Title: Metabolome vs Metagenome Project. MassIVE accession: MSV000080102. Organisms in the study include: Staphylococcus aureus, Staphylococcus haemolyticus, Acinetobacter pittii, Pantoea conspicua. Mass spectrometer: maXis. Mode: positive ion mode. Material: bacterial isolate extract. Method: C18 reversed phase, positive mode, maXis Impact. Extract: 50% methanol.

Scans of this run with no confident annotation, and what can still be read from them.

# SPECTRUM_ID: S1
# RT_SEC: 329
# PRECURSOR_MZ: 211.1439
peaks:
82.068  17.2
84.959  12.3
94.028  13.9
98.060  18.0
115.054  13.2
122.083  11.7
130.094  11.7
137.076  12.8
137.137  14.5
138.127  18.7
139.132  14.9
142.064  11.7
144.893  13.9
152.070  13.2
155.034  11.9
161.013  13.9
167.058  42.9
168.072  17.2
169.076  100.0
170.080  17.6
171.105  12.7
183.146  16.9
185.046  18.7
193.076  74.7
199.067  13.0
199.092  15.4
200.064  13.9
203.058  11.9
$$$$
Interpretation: Tentative composition C11H19N2O2+. Some main peaks are unassigned, so the spectrum may be mixed.

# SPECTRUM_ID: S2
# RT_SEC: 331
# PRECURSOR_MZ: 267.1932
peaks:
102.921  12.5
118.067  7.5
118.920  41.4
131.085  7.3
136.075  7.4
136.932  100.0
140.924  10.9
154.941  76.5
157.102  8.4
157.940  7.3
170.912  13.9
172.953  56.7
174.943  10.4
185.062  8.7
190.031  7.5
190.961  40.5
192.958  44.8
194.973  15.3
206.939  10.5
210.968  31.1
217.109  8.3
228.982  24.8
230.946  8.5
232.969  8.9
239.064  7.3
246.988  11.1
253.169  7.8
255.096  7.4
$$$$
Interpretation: Unassigned.

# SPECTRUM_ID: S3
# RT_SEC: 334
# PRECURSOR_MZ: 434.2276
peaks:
97.098  3.1
105.071  3.2
109.099  2.6
115.038  4.9 = C5H7O3+
118.919  2.6
120.968  3.7
136.933  2.6
145.997  6.2 = C2H6NNaO3P+
195.003  18.5 = C3H9NaO6P+
210.970  2.8
215.196  2.6
219.016  2.6
253.148  2.5
254.124  3.1
271.227  55.7 = C16H31O3+
272.229  11.2
290.938  4.1
293.055  3.6
311.216  6.0
326.150  4.8
326.652  2.8
373.174  13.3 = C16H31NaO6P+ (loss of C2H7NO)
374.183  5.9
391.185  100.0 = C16H33NaO7P+ (loss of C2H5N)
392.189  20.0
393.194  4.4
425.162  3.2
426.157  2.6
$$$$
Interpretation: Likely the lipid LPE 13:0 (C18H38NO7P, [M+Na]+). (p = 0.79)

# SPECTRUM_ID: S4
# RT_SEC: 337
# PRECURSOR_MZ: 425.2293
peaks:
81.074  8.1
82.980  6.2
95.085  11.0 = C7H11+
98.983  39.3 = H4O4P+
105.067  5.9
109.101  21.0 = C8H13+
116.068  7.5
117.077  7.7
123.117  8.0 = C9H15+
155.010  81.3 = C3H8O5P+
156.012  6.9
167.068  7.1
175.155  6.9
178.188  6.6
185.132  6.9 = C14H17+
187.145  6.5
197.191  9.1 = C13H25O+
202.000  6.7
207.124  6.1 = C9H19O5+
211.139  7.6
215.196  8.2
222.111  6.2
261.087  5.9
271.227  100.0 = C16H31O3+
272.229  20.5
283.238  9.5
291.050  6.3
362.291  6.3
$$$$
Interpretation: Tentative composition C19H38O8P+. (p = 0.58)

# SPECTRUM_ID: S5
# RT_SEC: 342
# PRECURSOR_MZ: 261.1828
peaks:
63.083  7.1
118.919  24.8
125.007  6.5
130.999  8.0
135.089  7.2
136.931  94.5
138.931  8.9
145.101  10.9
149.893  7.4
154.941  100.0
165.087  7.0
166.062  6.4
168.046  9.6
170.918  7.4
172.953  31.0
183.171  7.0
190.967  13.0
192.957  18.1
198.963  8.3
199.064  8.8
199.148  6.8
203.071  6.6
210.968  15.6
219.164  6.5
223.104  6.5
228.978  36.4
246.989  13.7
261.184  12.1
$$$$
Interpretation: Not annotated.

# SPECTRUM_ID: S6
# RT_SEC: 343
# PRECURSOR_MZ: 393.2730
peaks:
98.978  0.5
100.055  0.6
116.070  1.1 = C5H10NO2+
150.090  4.1 = C7H13NNaO+
151.085  2.3
181.084  0.6 = C8H14NaO3+
193.096  2.3 = C10H13N2O2+
194.079  12.3 = C8H13NNaO3+
195.083  2.1
202.076  0.6
210.049  0.6
211.106  3.6 = C8H16N2NaO3+
211.143  0.7 = C11H19N2O2+
308.306  0.6
311.166  0.5
367.232  0.8
391.214  0.6
393.272  100.0 = C20H38N2NaO4+ (precursor)
$$$$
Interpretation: Tentative composition C20H38N2NaO4+. Another ion of the same compound would help confirm this. (p = 0.66)

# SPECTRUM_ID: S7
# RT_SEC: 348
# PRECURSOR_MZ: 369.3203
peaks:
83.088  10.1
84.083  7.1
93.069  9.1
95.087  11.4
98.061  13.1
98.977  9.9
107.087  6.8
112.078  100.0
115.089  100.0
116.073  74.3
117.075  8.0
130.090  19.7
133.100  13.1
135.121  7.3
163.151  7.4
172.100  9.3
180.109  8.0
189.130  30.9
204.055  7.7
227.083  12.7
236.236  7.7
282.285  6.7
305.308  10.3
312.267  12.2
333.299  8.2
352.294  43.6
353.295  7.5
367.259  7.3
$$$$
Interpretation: Mass differences fit NH3 to 352.294. By mass alone: 93.069 C7H9+.

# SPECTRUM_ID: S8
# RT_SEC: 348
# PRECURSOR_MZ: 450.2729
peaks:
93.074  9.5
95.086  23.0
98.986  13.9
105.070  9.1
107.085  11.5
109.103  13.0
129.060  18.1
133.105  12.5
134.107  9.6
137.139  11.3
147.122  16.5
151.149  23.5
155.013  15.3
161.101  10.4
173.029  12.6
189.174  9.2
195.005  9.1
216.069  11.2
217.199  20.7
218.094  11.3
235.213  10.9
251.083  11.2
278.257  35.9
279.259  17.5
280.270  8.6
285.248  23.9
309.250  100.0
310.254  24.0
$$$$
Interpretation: By mass alone: 151.149 C11H19+, 107.085 C8H11+, 105.070 C8H9+, 95.086 C7H11+.

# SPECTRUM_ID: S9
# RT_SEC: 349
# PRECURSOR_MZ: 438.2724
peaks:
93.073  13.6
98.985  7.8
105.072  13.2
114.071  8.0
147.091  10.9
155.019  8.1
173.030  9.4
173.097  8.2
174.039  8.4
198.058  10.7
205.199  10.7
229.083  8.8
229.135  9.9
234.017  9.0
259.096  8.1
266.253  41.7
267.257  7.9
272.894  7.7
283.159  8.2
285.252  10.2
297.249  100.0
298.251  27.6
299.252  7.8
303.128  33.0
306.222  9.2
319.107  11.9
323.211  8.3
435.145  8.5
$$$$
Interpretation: By mass alone: 147.091 C9H11N2+.

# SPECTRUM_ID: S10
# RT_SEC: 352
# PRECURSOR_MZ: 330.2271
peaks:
84.044  67.7 = C4H6NO+
85.029  7.9 = C4H5O2+
85.050  7.5
95.087  10.6
98.974  21.9
102.054  22.4
109.101  17.1 = C8H13+
123.116  10.3
130.049  100.0 = C5H8NO3+
130.999  8.4
131.053  8.2
148.060  38.4 = C5H10NO4+
149.012  9.4
154.943  9.7
156.031  11.2
167.994  8.7
171.000  12.5
201.008  12.8
203.107  7.6
208.101  10.8
219.017  14.1
220.015  9.9
231.124  9.1
237.028  9.1
238.032  7.5
238.113  9.6
261.112  8.6
268.121  11.9
$$$$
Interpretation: Tentatively glutamate dodecanoic acid, CCCCCCCCCCCC(=O)NC(CCC(=O)O)C(=O)O or a related isomer (C17H31NO5, [M+H]+). Class: Carboxylic acids and derivatives. (p = 0.64).
Ranked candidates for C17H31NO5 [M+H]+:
- glutamate dodecanoic acid, CCCCCCCCCCCC(=O)NC(CCC(=O)O)C(=O)O 0.42
- other 0.58

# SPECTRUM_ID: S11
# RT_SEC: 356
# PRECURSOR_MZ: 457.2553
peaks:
95.085  4.1 = C7H11+
98.984  7.7 = H4O4P+
109.100  3.3
123.118  2.6
155.010  10.6 = C3H8O5P+
173.020  3.9
229.214  4.4
247.054  2.4
285.242  100.0 = C17H33O3+
286.245  19.4
287.250  2.2
$$$$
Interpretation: A weak lead: LPG 14:0, C20H41O9P, [M+H]+. (p = 0.67)

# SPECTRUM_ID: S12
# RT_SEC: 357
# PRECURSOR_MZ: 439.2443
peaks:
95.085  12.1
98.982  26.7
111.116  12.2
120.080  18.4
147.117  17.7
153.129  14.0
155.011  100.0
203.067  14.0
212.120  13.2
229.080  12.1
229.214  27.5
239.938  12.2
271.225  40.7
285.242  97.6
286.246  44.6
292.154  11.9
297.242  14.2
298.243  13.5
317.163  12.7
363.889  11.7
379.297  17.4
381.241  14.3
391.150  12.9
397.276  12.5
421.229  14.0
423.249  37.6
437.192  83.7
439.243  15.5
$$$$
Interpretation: By mass alone: 147.117 C11H15+, 111.116 C8H15+, 95.085 C7H11+.

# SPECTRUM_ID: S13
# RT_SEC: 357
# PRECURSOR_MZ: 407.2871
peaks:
84.059  1.0
98.098  1.1
115.092  1.2
150.089  1.7 = C7H13NNaO+
151.085  4.3 = C6H12N2NaO+
166.043  0.9
166.083  1.2 = C7H13NNaO2+
169.132  0.9 = C9H17N2O+
192.042  1.0
192.086  0.9
193.095  2.3 = C8H14N2NaO2+
194.079  11.7 = C8H13NNaO3+
195.082  1.3
211.108  2.9 = C10H15N2O3+
212.045  1.0
226.149  1.6
227.161  1.0 = C11H24NaO3+
236.936  0.9
267.752  1.1
271.136  1.0
285.093  1.0
289.276  1.1
317.202  1.1
320.870  1.0
342.113  1.0
359.242  1.4
371.685  1.0
407.287  100.0 = C21H40N2NaO4+ (precursor)
$$$$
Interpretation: Likely formula C21H40N2O4 ([M+Na]+, ion C21H40N2NaO4+). A better scan would help confirm this. (p = 0.83)

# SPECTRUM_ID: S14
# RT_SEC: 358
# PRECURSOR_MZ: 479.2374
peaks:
95.085  8.0 = C7H11+
97.099  5.9
98.985  6.4
111.114  8.8
115.037  6.9 = C3H8NaO3+
120.964  8.9
123.115  5.0
137.137  4.8
176.992  63.2 = C3H7NaO5P+
195.004  99.4 = C3H9NaO6P+
195.045  4.8
196.006  7.1
197.010  4.5
228.978  4.7
229.217  6.7 = C14H29O2+
269.039  29.9 = C6H15NaO8P+
285.242  100.0 = C17H33O3+
286.246  20.8
287.248  4.3
309.239  6.9 = C17H34NaO3+
325.236  6.5
387.189  17.5 = C17H33NaO6P+ (loss of C3H8O3)
388.193  6.2
405.203  13.9
406.199  4.5
413.210  4.9
461.222  10.3
479.235  78.8 = C20H41NaO9P+ (precursor)
$$$$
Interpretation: Likely the lipid LPG 14:0 (C20H41O9P, [M+Na]+). (p = 0.86)

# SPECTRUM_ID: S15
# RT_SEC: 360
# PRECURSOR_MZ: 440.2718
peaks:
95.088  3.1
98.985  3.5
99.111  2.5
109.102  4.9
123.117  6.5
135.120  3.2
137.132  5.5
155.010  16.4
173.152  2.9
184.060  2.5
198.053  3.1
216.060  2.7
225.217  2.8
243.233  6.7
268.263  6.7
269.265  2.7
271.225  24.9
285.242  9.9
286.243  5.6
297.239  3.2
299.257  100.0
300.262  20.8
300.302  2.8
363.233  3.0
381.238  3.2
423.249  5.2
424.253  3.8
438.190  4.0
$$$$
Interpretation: By mass alone: 137.132 C10H17+, 123.117 C9H15+.
